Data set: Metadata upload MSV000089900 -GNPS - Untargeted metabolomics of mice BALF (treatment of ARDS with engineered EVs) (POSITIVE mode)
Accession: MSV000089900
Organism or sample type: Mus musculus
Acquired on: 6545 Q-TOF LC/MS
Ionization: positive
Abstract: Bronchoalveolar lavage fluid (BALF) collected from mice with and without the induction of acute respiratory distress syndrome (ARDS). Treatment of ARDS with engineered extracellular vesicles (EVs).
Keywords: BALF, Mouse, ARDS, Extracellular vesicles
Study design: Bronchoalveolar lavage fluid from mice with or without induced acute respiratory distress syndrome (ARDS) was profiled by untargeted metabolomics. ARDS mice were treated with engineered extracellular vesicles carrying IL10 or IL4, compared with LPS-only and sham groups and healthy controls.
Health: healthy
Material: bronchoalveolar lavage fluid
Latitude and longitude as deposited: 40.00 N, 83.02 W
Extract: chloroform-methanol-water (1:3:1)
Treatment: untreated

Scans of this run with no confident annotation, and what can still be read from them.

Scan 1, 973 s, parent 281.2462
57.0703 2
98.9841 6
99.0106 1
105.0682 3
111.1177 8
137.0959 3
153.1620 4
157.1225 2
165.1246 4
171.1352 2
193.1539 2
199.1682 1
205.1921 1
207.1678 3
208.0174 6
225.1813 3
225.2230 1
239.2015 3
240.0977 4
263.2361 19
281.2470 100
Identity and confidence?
Likely formula C18H32O2 ([M+H]+, ion C18H33O2+).

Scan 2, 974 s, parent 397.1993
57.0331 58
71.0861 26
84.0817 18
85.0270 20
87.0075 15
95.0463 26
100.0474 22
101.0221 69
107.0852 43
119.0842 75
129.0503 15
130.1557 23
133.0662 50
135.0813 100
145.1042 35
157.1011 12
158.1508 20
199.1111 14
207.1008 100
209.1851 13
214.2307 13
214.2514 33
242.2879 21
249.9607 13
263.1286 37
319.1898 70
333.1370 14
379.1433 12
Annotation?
No annotation.

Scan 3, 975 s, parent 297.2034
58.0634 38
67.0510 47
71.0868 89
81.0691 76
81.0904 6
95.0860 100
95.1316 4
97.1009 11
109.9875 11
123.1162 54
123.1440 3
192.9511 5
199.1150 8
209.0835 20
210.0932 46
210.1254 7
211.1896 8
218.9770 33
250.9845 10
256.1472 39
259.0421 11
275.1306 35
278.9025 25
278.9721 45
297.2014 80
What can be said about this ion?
The ion is C15H30NaO4+. Another ion of the same compound would help confirm this.

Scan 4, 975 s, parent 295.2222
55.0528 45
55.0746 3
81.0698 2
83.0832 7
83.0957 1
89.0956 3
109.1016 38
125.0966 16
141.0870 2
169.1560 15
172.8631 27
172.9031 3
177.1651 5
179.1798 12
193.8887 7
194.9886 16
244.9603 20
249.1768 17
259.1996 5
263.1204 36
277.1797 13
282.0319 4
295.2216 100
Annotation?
Ion formula probably C16H32NaO3+. Another ion of the same compound would help confirm this.

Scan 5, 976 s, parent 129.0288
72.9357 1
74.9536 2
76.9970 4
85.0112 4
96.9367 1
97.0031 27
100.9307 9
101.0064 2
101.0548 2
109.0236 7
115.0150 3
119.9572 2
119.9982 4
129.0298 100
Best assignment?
Precursor loses HF to 109.0236, CH4O to 97.0031.

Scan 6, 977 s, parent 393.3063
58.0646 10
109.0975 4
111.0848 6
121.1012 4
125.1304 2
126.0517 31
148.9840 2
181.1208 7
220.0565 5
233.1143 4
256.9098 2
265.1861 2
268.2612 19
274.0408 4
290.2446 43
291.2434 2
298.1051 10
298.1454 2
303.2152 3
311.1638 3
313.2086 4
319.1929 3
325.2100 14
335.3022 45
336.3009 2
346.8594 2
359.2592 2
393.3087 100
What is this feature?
[M+Na]+ of C21H42N2O3; a weak lead is Myristamidopropyl betaine, CCCCCCCCCCCCCC(=O)NCCC[N+](C)(C)CC(=O)[O-] or something close to it. Class: Carboxylic acids and derivatives. (p = 0.69).
Structure candidates for C21H42N2O3 [M+Na]+, most likely first: Myristamidopropyl betaine, CCCCCCCCCCCCCC(=O)NCCC[N+](C)(C)CC(=O)[O-] (0.69); not listed (0.31)
Peak assignments: 393.3087 precursor; 290.2446 C17H33NNaO+; 268.2612 C17H34NO+; 181.1208 C11H17O2+; 126.0517 C4H9NNaO2+; 121.1012 C9H13+; 58.0646 C3H8N+

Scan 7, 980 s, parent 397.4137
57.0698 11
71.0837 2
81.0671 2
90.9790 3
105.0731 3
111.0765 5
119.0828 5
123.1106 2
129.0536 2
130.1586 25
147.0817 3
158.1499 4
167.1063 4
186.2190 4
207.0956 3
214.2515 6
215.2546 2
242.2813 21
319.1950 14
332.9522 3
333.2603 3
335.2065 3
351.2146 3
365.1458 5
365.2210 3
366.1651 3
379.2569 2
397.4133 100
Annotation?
The ion is C25H53N2O+. A better scan would help confirm this.

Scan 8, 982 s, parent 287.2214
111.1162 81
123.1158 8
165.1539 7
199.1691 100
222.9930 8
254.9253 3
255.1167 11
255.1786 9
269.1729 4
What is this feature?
Likely 2,2,4-Trimethyl-1,3-pentadienol diisobutyrate, CC(C)C(=O)OCC(C)(C)C(OC(=O)C(C)C)C(C)C or a close isomer (C16H30O4, [M+H]+). (p = 0.76).
Structure candidates for C16H30O4 [M+H]+, most likely first: 2,2,4-Trimethyl-1,3-pentadienol diisobutyrate, CC(C)C(=O)OCC(C)(C)C(OC(=O)C(C)C)C(C)C (0.21); not listed (0.79)
Peak assignments: 199.1691 C12H23O2+ loss of C4H8O2; 123.1158 C9H15+; 111.1162 C8H15+

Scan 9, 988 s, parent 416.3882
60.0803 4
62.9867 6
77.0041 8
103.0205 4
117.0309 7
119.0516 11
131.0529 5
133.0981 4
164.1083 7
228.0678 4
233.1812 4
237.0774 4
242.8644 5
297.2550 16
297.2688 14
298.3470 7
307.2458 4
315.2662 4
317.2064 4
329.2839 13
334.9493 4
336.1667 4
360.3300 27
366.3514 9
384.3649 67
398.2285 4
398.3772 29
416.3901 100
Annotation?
Precursor loses H2O to 398.3772.

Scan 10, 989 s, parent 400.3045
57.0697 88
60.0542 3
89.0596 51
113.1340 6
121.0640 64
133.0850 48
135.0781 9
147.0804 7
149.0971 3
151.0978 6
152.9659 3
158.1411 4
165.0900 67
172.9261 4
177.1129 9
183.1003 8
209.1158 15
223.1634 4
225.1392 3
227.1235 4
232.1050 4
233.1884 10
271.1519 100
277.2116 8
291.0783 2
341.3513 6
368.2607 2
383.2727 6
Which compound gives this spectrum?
[M+NH4]+ of C22H38O5, probably Triton X-45(n=4), CC(C)(C)CC(C)(C)c1ccc(OCCOCCOCCOCCO)cc1. Class: Benzene and substituted derivatives. (p = 0.79).
Structure candidates for C22H38O5 [M+NH4]+, most likely first: Triton X-45(n=4), CC(C)(C)CC(C)(C)c1ccc(OCCOCCOCCOCCO)cc1 (0.79); not listed (0.21)
Peak assignments: 271.1519 C14H23O5+ (*c1ccc(OCCOCCOCCOCCO)cc1); 209.1158 C12H17O3+; 183.1003 C10H15O3+; 165.0900 C10H13O2+; 147.0804 C10H11O+; 121.0640 C8H9O+; 57.0697 C4H9+ (*C(C)(C)C)

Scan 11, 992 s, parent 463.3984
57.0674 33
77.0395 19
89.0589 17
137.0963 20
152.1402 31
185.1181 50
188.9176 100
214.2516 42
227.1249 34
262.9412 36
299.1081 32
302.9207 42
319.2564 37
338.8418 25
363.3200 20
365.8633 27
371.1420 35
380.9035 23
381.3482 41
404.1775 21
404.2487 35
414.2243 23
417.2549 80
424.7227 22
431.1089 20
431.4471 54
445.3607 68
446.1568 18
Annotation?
Unassigned.

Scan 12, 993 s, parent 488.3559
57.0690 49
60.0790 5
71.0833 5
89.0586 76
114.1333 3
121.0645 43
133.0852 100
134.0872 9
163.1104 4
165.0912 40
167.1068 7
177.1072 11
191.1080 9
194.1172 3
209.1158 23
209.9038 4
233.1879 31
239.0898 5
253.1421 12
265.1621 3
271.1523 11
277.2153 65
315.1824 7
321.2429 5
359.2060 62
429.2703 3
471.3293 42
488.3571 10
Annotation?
Tentatively CC(C)(C)CC(C)(C)c1ccc(OCCOCCOCCOCCOCCOCCO)cc1 (C26H46O7, [M+NH4]+). Class: Benzene and substituted derivatives. (p = 0.70).
Structure candidates for C26H46O7 [M+NH4]+, most likely first: CC(C)(C)CC(C)(C)c1ccc(OCCOCCOCCOCCOCCOCCO)cc1 (0.70); not listed (0.30)
Peak assignments: 488.3571 precursor; 471.3293 C26H47O7+ loss of NH3; 359.2060 C18H31O7+; 271.1523 C14H23O5+; 253.1421 C14H21O4+; 239.0898 C12H15O5+; 233.1879 C16H25O+; 209.1158 C12H17O3+; 167.1068 C10H15O2+; 165.0912 C10H13O2+; 163.1104 C11H15O+; 121.0645 C8H9O+; 57.0690 C4H9+

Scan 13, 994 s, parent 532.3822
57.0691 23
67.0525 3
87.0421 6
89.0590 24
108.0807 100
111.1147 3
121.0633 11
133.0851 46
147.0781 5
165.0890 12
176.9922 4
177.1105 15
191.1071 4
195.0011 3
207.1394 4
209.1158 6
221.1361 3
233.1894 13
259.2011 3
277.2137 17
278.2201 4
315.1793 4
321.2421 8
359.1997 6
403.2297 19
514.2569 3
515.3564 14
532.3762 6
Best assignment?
Ion formula probably C28H54NO8+. Class: Benzene and substituted derivatives. (p = 0.88).
Peak assignments: 532.3762 precursor; 515.3564 C28H51O8+ loss of NH3; 403.2297 C20H35O8+; 277.2137 C18H29O2+; 233.1894 C16H25O+; 209.1158 C12H17O3+; 121.0633 C8H9O+; 57.0691 C4H9+

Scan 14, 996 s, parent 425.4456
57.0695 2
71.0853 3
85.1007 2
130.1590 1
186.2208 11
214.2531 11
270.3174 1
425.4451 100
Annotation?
Likely 1-dodecyl-3-tetradecylurea, CCCCCCCCCCCCCCNC(=O)NCCCCCCCCCCCC or a close isomer (C27H56N2O, [M+H]+). Class: Organic carbonic acids and derivatives. (p = 0.74).
Structure candidates for C27H56N2O [M+H]+, most likely first: 1-dodecyl-3-tetradecylurea, CCCCCCCCCCCCCCNC(=O)NCCCCCCCCCCCC (0.74); not listed (0.26)
Peak assignments: 425.4451 precursor; 214.2531 C14H32N+; 186.2208 C12H28N+; 130.1590 C8H20N+; 85.1007 C6H13+; 71.0853 C5H11+; 57.0695 C4H9+

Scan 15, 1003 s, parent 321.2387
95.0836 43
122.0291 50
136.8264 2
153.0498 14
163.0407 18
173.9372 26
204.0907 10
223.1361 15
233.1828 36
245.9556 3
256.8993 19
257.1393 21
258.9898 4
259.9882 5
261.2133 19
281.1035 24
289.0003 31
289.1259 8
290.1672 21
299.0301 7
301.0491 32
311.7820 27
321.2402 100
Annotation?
Ion formula probably C18H34NaO3+. Another ion of the same compound would help confirm this. Some main peaks are unassigned, so the spectrum may be mixed.

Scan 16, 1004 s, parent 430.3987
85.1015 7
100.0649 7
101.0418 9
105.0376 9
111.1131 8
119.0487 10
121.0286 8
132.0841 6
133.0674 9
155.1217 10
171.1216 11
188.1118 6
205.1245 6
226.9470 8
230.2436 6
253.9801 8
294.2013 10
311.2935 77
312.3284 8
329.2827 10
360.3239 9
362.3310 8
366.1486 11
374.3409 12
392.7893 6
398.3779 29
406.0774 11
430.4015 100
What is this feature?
Unknown.

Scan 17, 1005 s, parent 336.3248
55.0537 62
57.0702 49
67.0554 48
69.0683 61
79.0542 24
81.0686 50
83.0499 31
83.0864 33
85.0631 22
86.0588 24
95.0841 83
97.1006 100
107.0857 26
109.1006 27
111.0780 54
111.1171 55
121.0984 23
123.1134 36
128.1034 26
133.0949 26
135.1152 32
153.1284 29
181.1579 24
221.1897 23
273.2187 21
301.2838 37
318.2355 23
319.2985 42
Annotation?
Tentatively the lipid FA 22:2 amide (C22H41NO, [M+H]+).

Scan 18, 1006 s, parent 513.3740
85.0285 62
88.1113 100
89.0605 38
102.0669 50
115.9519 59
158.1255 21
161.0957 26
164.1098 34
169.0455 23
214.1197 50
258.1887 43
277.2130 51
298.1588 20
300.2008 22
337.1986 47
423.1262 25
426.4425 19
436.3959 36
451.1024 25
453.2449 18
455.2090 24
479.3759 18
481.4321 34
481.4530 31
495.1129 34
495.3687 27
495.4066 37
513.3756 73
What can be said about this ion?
Unknown.

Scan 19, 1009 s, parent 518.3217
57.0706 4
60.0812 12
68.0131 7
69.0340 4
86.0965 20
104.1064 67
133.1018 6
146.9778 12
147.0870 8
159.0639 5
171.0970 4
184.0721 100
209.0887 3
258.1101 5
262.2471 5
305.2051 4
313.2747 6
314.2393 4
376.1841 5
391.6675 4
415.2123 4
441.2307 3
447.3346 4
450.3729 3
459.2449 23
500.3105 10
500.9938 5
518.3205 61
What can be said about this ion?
Probably LPC 18:3, C26H48NO7P, as [M+H]+. (p = 0.75).
Peak assignments: 518.3205 precursor; 500.3105 C26H47NO6P+ loss of H2O; 184.0721 C5H15NO4P+; 159.0639 C7H11O4+; 104.1064 C5H14NO+; 86.0965 C5H12N+; 69.0340 C4H5O+; 68.0131 C3H2NO+; 60.0812 C3H10N+; 57.0706 C4H9+
